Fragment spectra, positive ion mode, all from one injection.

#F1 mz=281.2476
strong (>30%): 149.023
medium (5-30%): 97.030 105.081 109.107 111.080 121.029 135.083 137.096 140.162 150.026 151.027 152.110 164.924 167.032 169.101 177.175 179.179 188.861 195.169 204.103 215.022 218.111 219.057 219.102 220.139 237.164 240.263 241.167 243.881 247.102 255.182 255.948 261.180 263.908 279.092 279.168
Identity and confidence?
The ion is C18H33O2+. A better scan would help confirm this. Much of the strong signal is not assigned to this ion. RT 7.5 min.

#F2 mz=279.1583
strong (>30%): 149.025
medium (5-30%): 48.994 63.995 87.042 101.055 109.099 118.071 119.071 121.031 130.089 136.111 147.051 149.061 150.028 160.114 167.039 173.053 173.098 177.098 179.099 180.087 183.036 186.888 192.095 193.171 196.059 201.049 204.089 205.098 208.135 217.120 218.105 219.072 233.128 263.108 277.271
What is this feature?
Best ion formula, uncertain: C16H23O4+. Much of the strong signal is not assigned to this ion. RT 10.3 min.

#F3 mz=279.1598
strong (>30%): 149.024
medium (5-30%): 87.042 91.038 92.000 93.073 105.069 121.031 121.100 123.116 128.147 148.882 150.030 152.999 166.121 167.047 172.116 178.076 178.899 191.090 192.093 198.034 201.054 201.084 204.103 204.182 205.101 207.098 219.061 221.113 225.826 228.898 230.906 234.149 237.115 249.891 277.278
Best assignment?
Best ion formula, uncertain: C16H23O4+. RT 9.7 min.

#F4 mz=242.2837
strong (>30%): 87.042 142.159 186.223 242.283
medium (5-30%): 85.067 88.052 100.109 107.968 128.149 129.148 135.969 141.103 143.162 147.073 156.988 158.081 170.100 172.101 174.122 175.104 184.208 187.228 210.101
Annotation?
Tentatively Tetrabutylammonium, CCCC[N+](CCCC)(CCCC)CCCC or a related isomer (C16H36N, [M]+). Much of the strong signal is not assigned to this ion. RT 10.7 min.

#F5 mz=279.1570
strong (>30%): 149.024 [C8H5O3+]
medium (5-30%): 50.051 73.941 109.028 [C6H5O2+] 114.149 115.945 121.030 [C7H5O2+] 123.118 [C9H15+] 133.935 135.111 135.926 150.025 152.046 154.144 155.084 165.013 167.032 181.156 184.885 185.952 191.089 201.056 201.134 202.872 205.109 210.868 213.869 221.903 225.074 236.907 240.278 241.098 244.845 247.117 251.105
weak (<5%): 108.092
What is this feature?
C16H23O4+; most likely C16H22O4 as [M+H]+. No structure assigned. Class: Benzene and substituted derivatives. A better scan would help confirm this. Confidence 0.81. RT 9.1 min.
Candidates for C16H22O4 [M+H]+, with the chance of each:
Dibutyl phthalate, CCCCOC(=O)c1ccccc1C(=O)OCCCC (0.21)
something else (0.79)

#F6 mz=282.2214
strong (>30%): 134.096 [C9H12N+] 211.134 282.220 [C20H28N+ (precursor)]
medium (5-30%): 105.071 [C8H9+] 106.068 107.086 [C8H11+] 118.946 135.101 149.022 150.027 155.042 161.127 170.096 [C12H12N+] 171.077 172.176 180.087 181.102 [C14H13+] 181.185 182.093 192.873 198.146 202.877 207.184 210.128 [C15H16N+ (loss of C5H12)] 212.141 215.892 225.157 228.883 233.903
weak (<5%): 103.080 110.104 161.097 165.919 200.146 [C14H18N+ (loss of C6H10)] 213.137 217.876
Best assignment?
C20H28N+; most likely C20H27N as [M+H]+. No structure assigned. Confidence 0.88. RT 8.3 min.
Candidates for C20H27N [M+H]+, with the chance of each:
N-phenyl-4-(2,4,4-trimethylpentan-2-yl)aniline, CC(C)(C)CC(C)(C)c1ccc(Nc2ccccc2)cc1 (0.31)
DBDPA, CC(C)(C)c1ccc(Nc2ccc(C(C)(C)C)cc2)cc1 (0.12)
something else (0.57)

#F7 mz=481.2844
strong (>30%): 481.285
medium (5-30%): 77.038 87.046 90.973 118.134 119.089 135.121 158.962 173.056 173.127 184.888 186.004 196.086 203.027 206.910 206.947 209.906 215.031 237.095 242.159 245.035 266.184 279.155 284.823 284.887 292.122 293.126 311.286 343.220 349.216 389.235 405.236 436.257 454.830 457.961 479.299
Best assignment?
Best ion formula, uncertain: C30H38N2NaO2+. This ion alone may not settle the call. RT 9.3 min.

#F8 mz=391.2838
strong (>30%): 149.024 [C8H5O3+]
medium (5-30%): 71.921 89.059 112.078 118.959 121.091 147.066 [C6H11O4+] 149.158 150.031 151.021 158.962 163.053 [C13H7+] 165.037 167.030 179.115 197.065 217.886 234.914 237.108 247.965 254.808 257.034 282.837 283.168 284.810 306.817 329.325 332.258 335.228 349.257 371.297 375.314 388.396 389.260 389.343 391.290 [C24H39O4+ (precursor)]
Which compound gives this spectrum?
Best ion formula, uncertain: C24H39O4+. Class: Benzene and substituted derivatives. Confidence 0.86. RT 9.2 min.
Candidates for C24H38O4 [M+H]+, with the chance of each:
2-O-(3-methylbutyl) 1-O-undecyl benzene-1,2-dicarboxylate, CCCCCCCCCCCOC(=O)c1ccccc1C(=O)OCCC(C)C (0.05)
2-O-(2-methylbutyl) 1-O-undecyl benzene-1,2-dicarboxylate, CCCCCCCCCCCOC(=O)c1ccccc1C(=O)OCC(C)CC (0.03)
Di-n-2-propylpentylphthalate, CCCC(CCC)COC(=O)c1ccccc1C(=O)OCC(CCC)CCC (0.03)
something else (0.89)

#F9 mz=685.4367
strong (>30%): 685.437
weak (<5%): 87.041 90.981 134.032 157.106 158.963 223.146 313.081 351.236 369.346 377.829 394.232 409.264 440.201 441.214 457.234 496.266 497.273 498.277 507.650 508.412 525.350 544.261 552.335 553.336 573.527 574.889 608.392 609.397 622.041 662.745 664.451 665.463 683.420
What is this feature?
Best ion formula, uncertain: C42H63NaO4P+. This ion alone may not settle the call. RT 10.9 min.

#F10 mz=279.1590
strong (>30%): 149.024 [C8H5O3+]
medium (5-30%): 121.028 [C7H5O2+] 150.028
weak (<5%): 151.028 167.034
Which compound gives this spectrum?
C16H23O4+; most likely C16H22O4 as [M+H]+. No structure assigned. Class: Benzene and substituted derivatives. Confidence 0.86. RT 7.0 min.
Candidates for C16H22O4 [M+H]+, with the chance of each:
Octyl hydrogen phthalate, CCCCCCCCOC(=O)c1ccccc1C(=O)O (0.34)
Dibutyl phthalate, CCCCOC(=O)c1ccccc1C(=O)OCCCC (0.08)
Diisobutyl phthalate, CC(C)COC(=O)c1ccccc1C(=O)OCC(C)C (0.08)
Butyl isobutyl phthalate, CCCCOC(=O)c1ccccc1C(=O)OCC(C)C (0.04)
something else (0.46)

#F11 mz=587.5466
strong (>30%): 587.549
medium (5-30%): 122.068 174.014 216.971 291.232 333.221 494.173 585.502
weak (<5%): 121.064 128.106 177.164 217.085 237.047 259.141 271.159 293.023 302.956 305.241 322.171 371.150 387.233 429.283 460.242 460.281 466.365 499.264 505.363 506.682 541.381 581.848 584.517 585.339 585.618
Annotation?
The ion is C36H72N2NaO2+. This ion alone may not settle the call. RT 12.3 min.

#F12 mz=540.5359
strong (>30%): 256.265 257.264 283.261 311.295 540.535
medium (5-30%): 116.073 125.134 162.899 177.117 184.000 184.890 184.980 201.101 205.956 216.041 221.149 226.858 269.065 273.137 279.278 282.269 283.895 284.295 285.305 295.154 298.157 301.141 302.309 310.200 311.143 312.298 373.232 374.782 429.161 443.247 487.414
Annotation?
Best ion formula, uncertain: C34H70NO3+. Much of the strong signal is not assigned to this ion. RT 9.3 min.

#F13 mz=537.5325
strong (>30%): 282.279 [C18H36NO+]
medium (5-30%): 281.294 [C18H37N2+] 283.282 299.306 [C18H39N2O+] 300.309 535.318
weak (<5%): 102.095 107.968 122.050 148.982 158.967 162.995 175.017 193.077 197.086 229.138 231.104 233.083 243.077 253.260 254.249 [C16H32NO+] 256.259 264.143 283.177 284.283 295.805 323.195 328.156 343.230 345.129 427.148 471.301 473.149 517.268 534.458 537.526
Best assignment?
Tentatively N-[2-(hexadecanoylamino)ethyl]hexadecanamide, CCCCCCCCCCCCCCCC(=O)NCCNC(=O)CCCCCCCCCCCCCCC or a related isomer (C34H68N2O2, [M+H]+). A better scan would help confirm this. Confidence 0.70. RT 11.2 min.
Candidates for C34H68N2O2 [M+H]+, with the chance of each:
N-[2-(hexadecanoylamino)ethyl]hexadecanamide, CCCCCCCCCCCCCCCC(=O)NCCNC(=O)CCCCCCCCCCCCCCC (0.70)
something else (0.30)

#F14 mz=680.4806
strong (>30%): 439.203 [C26H32O4P+] 495.265 [C30H40O4P+] 551.329 [C34H48O4P+] 607.391 [C38H56O4P+ (loss of C4H11N)] 663.454 [C42H64O4P+ (loss of NH3)]
medium (5-30%): 363.169 440.210 496.269 552.332 553.338 608.396 609.394 664.459 665.462
weak (<5%): 87.044 117.089 123.057 149.098 172.101 173.855 215.011 280.149 327.079 343.226 371.214 496.874 497.272 514.806 533.955 550.267 551.405 607.483 608.207 608.505 677.466 678.388
Best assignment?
Likely Tris(2,4-di-tert-butylphenyl)phosphate, CC(C)(C)c1ccc(OP(=O)(Oc2ccc(C(C)(C)C)cc2C(C)(C)C)Oc2ccc(C(C)(C)C)cc2C(C)(C)C)c(C(C)(C)C)c1 (C42H63O4P, [M+NH4]+). Class: Organic phosphoric acids and derivatives. Confidence 0.78. RT 11.0 min.
Candidates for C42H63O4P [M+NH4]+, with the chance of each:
Tris(2,4-di-tert-butylphenyl)phosphate, CC(C)(C)c1ccc(OP(=O)(Oc2ccc(C(C)(C)C)cc2C(C)(C)C)Oc2ccc(C(C)(C)C)cc2C(C)(C)C)c(C(C)(C)C)c1 (0.78)
something else (0.22)

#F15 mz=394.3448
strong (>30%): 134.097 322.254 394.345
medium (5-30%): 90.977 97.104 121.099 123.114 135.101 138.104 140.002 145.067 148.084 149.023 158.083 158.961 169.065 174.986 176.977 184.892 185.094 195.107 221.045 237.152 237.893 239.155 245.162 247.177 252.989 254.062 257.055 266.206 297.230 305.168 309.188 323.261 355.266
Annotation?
Best ion formula, uncertain: C28H44N+. A better scan would help confirm this. RT 9.9 min.

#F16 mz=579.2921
strong (>30%): 301.143
medium (5-30%): 122.081 162.992 173.056 175.141 240.089 240.963 249.153 251.997 254.033 257.958 261.100 [C11H17O7+] 268.181 284.859 295.184 301.201 302.149 302.209 308.860 311.896 316.940 316.993 344.938 369.314 394.898 401.881 408.849 412.115 419.956 422.784 422.858 448.148 457.143 492.813 529.759 542.022
Best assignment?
Tentatively Butyl isobutyl phthalate, CCCCOC(=O)c1ccccc1C(=O)OCC(C)C or a related isomer (C16H22O4, [2M+Na]+). Class: Benzene and substituted derivatives. This ion alone may not settle the call. Confidence 0.51. RT 7.0 min.

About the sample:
Species: Homo sapiens
Acquired on: maXis
Study design: Untargeted LC-MS metabolomics of human breast milk samples to detect maternal drugs and dietary compounds in milk. The runs are milk samples from mothers plus blanks; there is no experimental group design.
Material: breast milk
Method: RPLC positive mode, maXis impact HD
Study: human breast milk metabolomics (positive mode)
